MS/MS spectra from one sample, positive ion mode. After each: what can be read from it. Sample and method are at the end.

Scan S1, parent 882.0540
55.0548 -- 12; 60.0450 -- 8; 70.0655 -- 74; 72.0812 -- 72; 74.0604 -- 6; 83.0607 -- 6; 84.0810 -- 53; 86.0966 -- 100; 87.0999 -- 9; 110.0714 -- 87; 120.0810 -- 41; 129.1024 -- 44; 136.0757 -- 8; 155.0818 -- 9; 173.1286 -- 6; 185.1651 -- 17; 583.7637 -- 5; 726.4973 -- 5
Fragments with one fitting formula: 173.1286 C8H17N2O2+, 155.0818 C7H11N2O2+, 136.0757 C8H10NO+, 129.1024 C6H13N2O+, 120.0810 C8H10N+, 110.0714 C5H8N3+, 86.0966 C5H12N+, 84.0810 C5H10N+, 83.0607 C4H7N2+, 74.0604 C3H8NO+, 72.0812 C4H10N+, 70.0655 C4H8N+, 55.0548 C4H7+. Often a marker: 120.0810 (phenylalanine immonium), 110.0714 (histidine immonium), 86.0966 (leucine or isoleucine immonium); isomers are possible. Elutes at 3.7 min.

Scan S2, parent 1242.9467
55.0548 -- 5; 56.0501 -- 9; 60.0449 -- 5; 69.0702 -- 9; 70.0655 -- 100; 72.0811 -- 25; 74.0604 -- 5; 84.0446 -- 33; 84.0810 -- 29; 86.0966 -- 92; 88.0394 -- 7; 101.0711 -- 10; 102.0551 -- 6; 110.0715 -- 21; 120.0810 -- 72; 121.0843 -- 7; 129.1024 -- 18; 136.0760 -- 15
Fragments with one fitting formula: 136.0760 C8H10NO+, 129.1024 C6H13N2O+, 120.0810 C8H10N+, 110.0715 C5H8N3+, 102.0551 C4H8NO2+, 101.0711 C4H9N2O+, 88.0394 C3H6NO2+, 86.0966 C5H12N+, 84.0810 C5H10N+, 84.0446 C4H6NO+, 72.0811 C4H10N+, 70.0655 C4H8N+, 69.0702 C5H9+. Often a marker: 136.0760 (tyrosine immonium), 120.0810 (phenylalanine immonium), 110.0715 (histidine immonium); isomers are possible. Elutes at 3.7 min.

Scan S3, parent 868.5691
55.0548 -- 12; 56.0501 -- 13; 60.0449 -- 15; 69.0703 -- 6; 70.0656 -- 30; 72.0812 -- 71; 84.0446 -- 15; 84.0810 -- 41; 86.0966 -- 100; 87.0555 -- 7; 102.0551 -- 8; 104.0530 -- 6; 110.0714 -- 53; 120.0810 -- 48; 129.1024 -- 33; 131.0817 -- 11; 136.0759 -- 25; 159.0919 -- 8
Fragments with one fitting formula: 159.0919 C10H11N2+, 136.0759 C8H10NO+, 131.0817 C5H11N2O2+, 129.1024 C6H13N2O+, 120.0810 C8H10N+, 110.0714 C5H8N3+, 102.0551 C4H8NO2+, 87.0555 C3H7N2O+, 86.0966 C5H12N+, 84.0810 C5H10N+, 84.0446 C4H6NO+, 72.0812 C4H10N+, 70.0656 C4H8N+, 69.0703 C5H9+, 60.0449 C2H6NO+. Often a marker: 136.0759 (tyrosine immonium), 120.0810 (phenylalanine immonium), 110.0714 (histidine immonium); isomers are possible. Elutes at 3.7 min.

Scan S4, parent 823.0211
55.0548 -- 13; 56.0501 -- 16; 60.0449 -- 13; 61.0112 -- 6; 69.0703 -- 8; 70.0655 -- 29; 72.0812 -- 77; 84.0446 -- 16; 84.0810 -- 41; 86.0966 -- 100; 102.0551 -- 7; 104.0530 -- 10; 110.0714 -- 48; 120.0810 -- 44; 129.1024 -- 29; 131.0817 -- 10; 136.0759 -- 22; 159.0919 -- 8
Fragments with one fitting formula: 159.0919 C10H11N2+, 136.0759 C8H10NO+, 131.0817 C5H11N2O2+, 129.1024 C6H13N2O+, 120.0810 C8H10N+, 110.0714 C5H8N3+, 102.0551 C4H8NO2+, 86.0966 C5H12N+, 84.0810 C5H10N+, 84.0446 C4H6NO+, 72.0812 C4H10N+, 70.0655 C4H8N+, 69.0703 C5H9+, 60.0449 C2H6NO+. Often a marker: 136.0759 (tyrosine immonium), 120.0810 (phenylalanine immonium), 110.0714 (histidine immonium); isomers are possible. Elutes at 3.8 min.

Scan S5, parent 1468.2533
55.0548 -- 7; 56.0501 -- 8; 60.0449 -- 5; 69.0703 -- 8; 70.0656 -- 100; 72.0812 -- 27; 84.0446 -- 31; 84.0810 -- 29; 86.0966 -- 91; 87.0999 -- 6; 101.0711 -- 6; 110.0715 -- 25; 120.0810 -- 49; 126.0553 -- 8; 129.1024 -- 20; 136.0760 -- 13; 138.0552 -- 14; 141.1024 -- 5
Fragments with one fitting formula: 138.0552 C7H8NO2+, 136.0760 C8H10NO+, 129.1024 C6H13N2O+, 126.0553 C6H8NO2+, 120.0810 C8H10N+, 110.0715 C5H8N3+, 101.0711 C4H9N2O+, 86.0966 C5H12N+, 84.0810 C5H10N+, 84.0446 C4H6NO+, 72.0812 C4H10N+, 70.0656 C4H8N+, 69.0703 C5H9+. Often a marker: 120.0810 (phenylalanine immonium), 110.0715 (histidine immonium), 86.0966 (leucine or isoleucine immonium); isomers are possible. Elutes at 3.8 min.

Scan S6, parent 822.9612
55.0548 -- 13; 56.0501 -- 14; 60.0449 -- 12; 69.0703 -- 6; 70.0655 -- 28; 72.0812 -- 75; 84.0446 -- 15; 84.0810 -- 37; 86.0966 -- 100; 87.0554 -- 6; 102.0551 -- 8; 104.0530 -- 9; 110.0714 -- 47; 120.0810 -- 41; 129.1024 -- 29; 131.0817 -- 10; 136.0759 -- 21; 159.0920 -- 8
Fragments with one fitting formula: 159.0920 C10H11N2+, 136.0759 C8H10NO+, 131.0817 C5H11N2O2+, 129.1024 C6H13N2O+, 120.0810 C8H10N+, 110.0714 C5H8N3+, 102.0551 C4H8NO2+, 87.0554 C3H7N2O+, 86.0966 C5H12N+, 84.0810 C5H10N+, 84.0446 C4H6NO+, 72.0812 C4H10N+, 70.0655 C4H8N+, 69.0703 C5H9+, 60.0449 C2H6NO+. Often a marker: 136.0759 (tyrosine immonium), 120.0810 (phenylalanine immonium), 110.0714 (histidine immonium); isomers are possible. Elutes at 3.8 min.

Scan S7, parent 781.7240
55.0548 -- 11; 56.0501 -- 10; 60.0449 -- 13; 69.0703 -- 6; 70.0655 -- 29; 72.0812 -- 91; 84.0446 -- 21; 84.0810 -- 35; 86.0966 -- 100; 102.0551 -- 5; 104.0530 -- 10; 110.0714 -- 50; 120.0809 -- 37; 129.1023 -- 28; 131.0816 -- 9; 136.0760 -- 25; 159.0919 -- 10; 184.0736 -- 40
Fragments with one fitting formula: 159.0919 C10H11N2+, 136.0760 C8H10NO+, 131.0816 C5H11N2O2+, 129.1023 C6H13N2O+, 120.0809 C8H10N+, 110.0714 C5H8N3+, 102.0551 C4H8NO2+, 86.0966 C5H12N+, 84.0810 C5H10N+, 84.0446 C4H6NO+, 72.0812 C4H10N+, 70.0655 C4H8N+, 69.0703 C5H9+, 60.0449 C2H6NO+, 55.0548 C4H7+. Often a marker: 136.0760 (tyrosine immonium), 120.0809 (phenylalanine immonium), 110.0714 (histidine immonium); isomers are possible. Elutes at 4.0 min.

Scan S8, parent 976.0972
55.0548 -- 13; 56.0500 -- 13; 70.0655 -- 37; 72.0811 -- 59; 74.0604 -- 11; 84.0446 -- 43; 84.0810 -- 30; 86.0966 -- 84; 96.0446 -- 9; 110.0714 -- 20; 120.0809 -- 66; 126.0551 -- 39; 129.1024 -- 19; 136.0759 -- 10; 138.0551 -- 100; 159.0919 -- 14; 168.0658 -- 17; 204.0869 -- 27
Fragments with one fitting formula: 168.0658 C8H10NO3+, 159.0919 C10H11N2+, 138.0551 C7H8NO2+, 136.0759 C8H10NO+, 129.1024 C6H13N2O+, 126.0551 C6H8NO2+, 120.0809 C8H10N+, 110.0714 C5H8N3+, 96.0446 C5H6NO+, 86.0966 C5H12N+, 84.0810 C5H10N+, 84.0446 C4H6NO+, 74.0604 C3H8NO+, 72.0811 C4H10N+, 70.0655 C4H8N+. Often a marker: 120.0809 (phenylalanine immonium), 110.0714 (histidine immonium), 86.0966 (leucine or isoleucine immonium); isomers are possible. Elutes at 4.0 min.

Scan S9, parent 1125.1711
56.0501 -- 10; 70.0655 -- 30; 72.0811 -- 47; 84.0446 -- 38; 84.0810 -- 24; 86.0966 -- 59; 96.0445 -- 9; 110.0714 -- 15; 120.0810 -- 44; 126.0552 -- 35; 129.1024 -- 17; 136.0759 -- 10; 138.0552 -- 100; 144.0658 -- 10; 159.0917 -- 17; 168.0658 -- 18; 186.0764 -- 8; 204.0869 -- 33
Fragments with one fitting formula: 168.0658 C8H10NO3+, 159.0917 C10H11N2+, 144.0658 C6H10NO3+, 138.0552 C7H8NO2+, 136.0759 C8H10NO+, 129.1024 C6H13N2O+, 126.0552 C6H8NO2+, 120.0810 C8H10N+, 110.0714 C5H8N3+, 96.0445 C5H6NO+, 86.0966 C5H12N+, 84.0810 C5H10N+, 84.0446 C4H6NO+, 72.0811 C4H10N+, 70.0655 C4H8N+. Often a marker: 159.0917 (tryptophan immonium), 120.0810 (phenylalanine immonium), 86.0966 (leucine or isoleucine immonium); isomers are possible. Elutes at 4.1 min.

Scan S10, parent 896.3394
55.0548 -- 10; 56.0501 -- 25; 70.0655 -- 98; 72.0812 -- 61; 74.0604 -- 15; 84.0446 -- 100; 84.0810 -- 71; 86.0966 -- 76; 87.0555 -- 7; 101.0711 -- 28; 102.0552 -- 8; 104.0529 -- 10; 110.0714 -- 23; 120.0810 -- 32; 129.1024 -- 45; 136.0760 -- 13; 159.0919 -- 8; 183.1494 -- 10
Fragments with one fitting formula: 159.0919 C10H11N2+, 136.0760 C8H10NO+, 129.1024 C6H13N2O+, 120.0810 C8H10N+, 110.0714 C5H8N3+, 102.0552 C4H8NO2+, 101.0711 C4H9N2O+, 87.0555 C3H7N2O+, 86.0966 C5H12N+, 84.0810 C5H10N+, 84.0446 C4H6NO+, 74.0604 C3H8NO+, 72.0812 C4H10N+, 70.0655 C4H8N+. Often a marker: 120.0810 (phenylalanine immonium), 110.0714 (histidine immonium), 86.0966 (leucine or isoleucine immonium); isomers are possible. Elutes at 4.2 min.

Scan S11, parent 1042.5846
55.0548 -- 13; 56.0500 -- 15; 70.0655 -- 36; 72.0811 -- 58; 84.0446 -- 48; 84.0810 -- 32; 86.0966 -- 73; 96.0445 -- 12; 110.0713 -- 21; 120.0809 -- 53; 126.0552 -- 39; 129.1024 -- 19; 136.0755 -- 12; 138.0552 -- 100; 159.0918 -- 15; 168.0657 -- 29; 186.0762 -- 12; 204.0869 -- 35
Fragments with one fitting formula: 168.0657 C8H10NO3+, 159.0918 C10H11N2+, 138.0552 C7H8NO2+, 136.0755 C8H10NO+, 129.1024 C6H13N2O+, 126.0552 C6H8NO2+, 120.0809 C8H10N+, 110.0713 C5H8N3+, 96.0445 C5H6NO+, 86.0966 C5H12N+, 84.0810 C5H10N+, 84.0446 C4H6NO+, 72.0811 C4H10N+, 70.0655 C4H8N+, 56.0500 C3H6N+. Often a marker: 159.0918 (tryptophan immonium), 120.0809 (phenylalanine immonium), 110.0713 (histidine immonium); isomers are possible. Elutes at 4.2 min.

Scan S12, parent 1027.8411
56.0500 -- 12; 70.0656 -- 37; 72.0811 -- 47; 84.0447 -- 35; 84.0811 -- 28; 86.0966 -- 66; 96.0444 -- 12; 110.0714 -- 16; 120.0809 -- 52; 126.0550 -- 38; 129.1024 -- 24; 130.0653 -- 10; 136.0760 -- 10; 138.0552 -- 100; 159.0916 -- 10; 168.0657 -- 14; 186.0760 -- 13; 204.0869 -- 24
Fragments with one fitting formula: 168.0657 C8H10NO3+, 159.0916 C10H11N2+, 138.0552 C7H8NO2+, 136.0760 C8H10NO+, 130.0653 C9H8N+, 129.1024 C6H13N2O+, 126.0550 C6H8NO2+, 120.0809 C8H10N+, 110.0714 C5H8N3+, 96.0444 C5H6NO+, 86.0966 C5H12N+, 84.0811 C5H10N+, 84.0447 C4H6NO+, 72.0811 C4H10N+, 70.0656 C4H8N+, 56.0500 C3H6N+. Often a marker: 120.0809 (phenylalanine immonium), 110.0714 (histidine immonium), 86.0966 (leucine or isoleucine immonium); isomers are possible. Elutes at 4.5 min.

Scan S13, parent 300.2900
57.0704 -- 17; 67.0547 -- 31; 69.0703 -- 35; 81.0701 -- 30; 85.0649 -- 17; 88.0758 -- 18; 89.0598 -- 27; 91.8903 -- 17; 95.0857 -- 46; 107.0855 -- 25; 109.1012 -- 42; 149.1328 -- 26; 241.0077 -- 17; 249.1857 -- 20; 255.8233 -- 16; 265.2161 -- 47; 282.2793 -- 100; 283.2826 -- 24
C18H38NO2+; most likely C18H37NO2 as [M+H]+. No structure assigned. Estimated probability 0.85. Elutes at 4.7 min.
Peak assignments: 57.0704 = C4H9+; 67.0547 = C5H7+; 69.0703 = C5H9+; 81.0701 = C6H9+; 85.0649 = C5H9O+; 88.0758 = C4H10NO+; 95.0857 = C7H11+; 107.0855 = C8H11+; 109.1012 = C8H13+; 149.1328 = C11H17+; 282.2793 = C18H36NO+ (H2O lost)

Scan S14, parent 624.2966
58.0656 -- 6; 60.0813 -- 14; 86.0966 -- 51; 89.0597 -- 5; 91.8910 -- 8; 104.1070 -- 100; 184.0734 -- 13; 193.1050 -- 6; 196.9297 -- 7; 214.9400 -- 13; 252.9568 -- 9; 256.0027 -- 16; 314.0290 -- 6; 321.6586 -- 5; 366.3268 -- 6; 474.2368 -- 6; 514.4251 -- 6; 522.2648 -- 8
Fragments with one fitting formula: 104.1070 C5H14NO+, 89.0597 C4H9O2+, 86.0966 C5H12N+, 60.0813 C3H10N+, 58.0656 C3H8N+. Often a marker: 104.1070 (choline); isomers are possible. Elutes at 5.5 min.

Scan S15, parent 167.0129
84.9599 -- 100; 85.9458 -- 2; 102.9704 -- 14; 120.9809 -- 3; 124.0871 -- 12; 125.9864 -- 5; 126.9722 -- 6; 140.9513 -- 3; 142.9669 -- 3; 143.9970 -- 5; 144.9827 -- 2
Reads as inorganic or metal-containing ion. Estimated probability 0.80. Elutes at 5.6 min.

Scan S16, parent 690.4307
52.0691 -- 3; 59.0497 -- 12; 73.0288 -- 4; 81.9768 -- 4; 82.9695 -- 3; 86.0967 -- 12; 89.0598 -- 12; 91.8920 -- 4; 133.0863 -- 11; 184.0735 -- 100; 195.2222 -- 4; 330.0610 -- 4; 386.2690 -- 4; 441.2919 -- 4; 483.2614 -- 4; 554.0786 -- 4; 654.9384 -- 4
Fragments with one fitting formula: 133.0863 C6H13O3+, 89.0598 C4H9O2+, 86.0967 C5H12N+, 59.0497 C3H7O+. Elutes at 6.1 min.

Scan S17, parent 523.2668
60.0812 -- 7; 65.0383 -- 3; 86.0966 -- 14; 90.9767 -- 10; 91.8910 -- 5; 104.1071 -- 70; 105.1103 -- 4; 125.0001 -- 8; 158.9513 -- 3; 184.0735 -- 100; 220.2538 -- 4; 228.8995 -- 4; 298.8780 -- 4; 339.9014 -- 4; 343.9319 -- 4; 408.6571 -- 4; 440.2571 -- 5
Fragments with one fitting formula: 104.1071 C5H14NO+, 86.0966 C5H12N+, 60.0812 C3H10N+. Often a marker: 104.1071 (choline); isomers are possible. Elutes at 6.2 min.

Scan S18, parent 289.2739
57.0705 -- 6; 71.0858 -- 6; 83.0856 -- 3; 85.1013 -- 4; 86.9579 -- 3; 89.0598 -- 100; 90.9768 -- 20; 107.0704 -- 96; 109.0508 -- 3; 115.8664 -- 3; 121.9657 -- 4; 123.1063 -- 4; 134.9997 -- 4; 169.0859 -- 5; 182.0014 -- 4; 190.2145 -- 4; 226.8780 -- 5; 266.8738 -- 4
C17H37O3+; most likely C17H36O3 as [M+H]+. No structure assigned. Class: Organooxygen compounds. A better scan would help confirm this. Estimated probability 0.91. Elutes at 6.2 min.
Chance of each structure for C17H36O3 [M+H]+: 2-(2-tridecoxyethoxy)ethanol, CCCCCCCCCCCCCOCCOCCO: 0.27; 2-[2-(11-methyldodecoxy)ethoxy]ethanol, CC(C)CCCCCCCCCCOCCOCCO: 0.04; not listed: 0.69
Peak assignments: 57.0705 = C4H9+; 71.0858 = C5H11+; 85.1013 = C6H13+; 107.0704 = C4H11O3+

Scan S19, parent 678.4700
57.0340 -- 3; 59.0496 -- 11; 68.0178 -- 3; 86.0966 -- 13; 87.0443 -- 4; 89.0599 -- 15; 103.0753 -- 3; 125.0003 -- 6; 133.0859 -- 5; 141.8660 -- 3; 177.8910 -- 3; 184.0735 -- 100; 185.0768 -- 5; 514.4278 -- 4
Tentatively the lipid PC 27:1;O (C35H69NO9P, [M]+). Estimated probability 0.52. Elutes at 6.3 min.
Peak assignments: 59.0496 = C3H7O+; 86.0966 = C5H12N+; 87.0443 = C4H7O2+; 125.0003 = C2H6O4P+; 184.0735 = C5H15NO4P+

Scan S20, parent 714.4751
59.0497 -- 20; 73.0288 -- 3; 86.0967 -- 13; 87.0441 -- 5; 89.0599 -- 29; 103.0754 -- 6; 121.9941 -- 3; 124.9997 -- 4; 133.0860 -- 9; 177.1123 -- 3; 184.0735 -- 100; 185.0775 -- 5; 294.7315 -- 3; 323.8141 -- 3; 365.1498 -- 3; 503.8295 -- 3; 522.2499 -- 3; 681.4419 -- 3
Fragments with one fitting formula: 133.0860 C6H13O3+, 103.0754 C5H11O2+, 89.0599 C4H9O2+, 86.0967 C5H12N+. Often a marker: 89.0599 (polyethylene glycol unit); isomers are possible. Elutes at 6.4 min.

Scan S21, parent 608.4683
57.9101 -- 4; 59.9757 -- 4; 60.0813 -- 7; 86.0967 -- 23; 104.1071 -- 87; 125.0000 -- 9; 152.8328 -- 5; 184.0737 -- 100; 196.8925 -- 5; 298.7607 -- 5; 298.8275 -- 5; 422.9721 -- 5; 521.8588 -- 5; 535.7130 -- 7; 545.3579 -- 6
Probably LPC 24:0, C32H66NO7P, as [M+H]+. Estimated probability 0.81. Elutes at 6.4 min.
Peak assignments: 60.0813 = C3H10N+; 86.0967 = C5H12N+; 104.1071 = C5H14NO+; 125.0000 = C2H6O4P+; 184.0737 = C5H15NO4P+

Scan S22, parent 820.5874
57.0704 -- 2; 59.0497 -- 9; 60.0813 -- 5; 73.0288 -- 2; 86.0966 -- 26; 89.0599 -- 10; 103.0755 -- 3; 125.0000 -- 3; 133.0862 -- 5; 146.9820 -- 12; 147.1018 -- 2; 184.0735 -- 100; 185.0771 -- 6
Ion formula probably C47H83NO8P+. Elutes at 6.5 min.
Peak assignments: 59.0497 = C3H7O+; 60.0813 = C3H10N+; 86.0966 = C5H12N+; 184.0735 = C5H15NO4P+

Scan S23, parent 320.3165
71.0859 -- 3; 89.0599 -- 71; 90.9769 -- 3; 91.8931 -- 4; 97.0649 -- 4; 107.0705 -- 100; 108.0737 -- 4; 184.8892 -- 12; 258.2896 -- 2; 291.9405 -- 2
[M+NH4]+ of C18H38O3; a weak lead is 2-(2-tetradecoxyethoxy)ethanol, CCCCCCCCCCCCCCOCCOCCO or something close to it. Estimated probability 0.50. Elutes at 6.5 min.
Chance of each structure for C18H38O3 [M+NH4]+: 2-(2-tetradecoxyethoxy)ethanol, CCCCCCCCCCCCCCOCCOCCO: 0.50; not listed: 0.50
Peak assignments: 107.0705 = C4H11O3+

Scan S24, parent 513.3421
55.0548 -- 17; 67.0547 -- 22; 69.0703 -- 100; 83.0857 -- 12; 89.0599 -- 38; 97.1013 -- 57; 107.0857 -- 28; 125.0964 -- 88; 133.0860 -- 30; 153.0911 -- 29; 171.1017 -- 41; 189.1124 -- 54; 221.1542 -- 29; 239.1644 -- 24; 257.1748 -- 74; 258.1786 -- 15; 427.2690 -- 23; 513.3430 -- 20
Ion formula probably C28H49O8+. Estimated probability 0.74. Elutes at 6.6 min.
Peak assignments: 55.0548 = C4H7+; 67.0547 = C5H7+; 69.0703 = C5H9+; 83.0857 = C6H11+; 97.1013 = C7H13+; 107.0857 = C8H11+; 125.0964 = C8H13O+; 153.0911 = C9H13O2+; 171.1017 = C9H15O3+; 189.1124 = C9H17O4+; 221.1542 = C14H21O2+; 239.1644 = C14H23O3+; 257.1748 = C14H25O4+; 427.2690 = C23H39O7+ (C5H10O lost); 513.3430 = precursor

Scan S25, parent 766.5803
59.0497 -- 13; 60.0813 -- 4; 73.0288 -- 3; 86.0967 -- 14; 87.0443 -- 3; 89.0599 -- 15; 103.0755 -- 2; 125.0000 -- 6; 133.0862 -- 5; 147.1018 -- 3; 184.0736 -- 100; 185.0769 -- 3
Fragments with one fitting formula: 133.0862 C6H13O3+, 89.0599 C4H9O2+, 86.0967 C5H12N+, 59.0497 C3H7O+. Often a marker: 89.0599 (polyethylene glycol unit); isomers are possible. Elutes at 6.6 min.

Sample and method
Species: Mus musculus
Instrument: Q Exactive
Sample: method: C18 positive mode DDA Q Exactive; material: serum
Data set: Maternal Infant Mouse Antibiotics
Keywords: antibiotics, milk
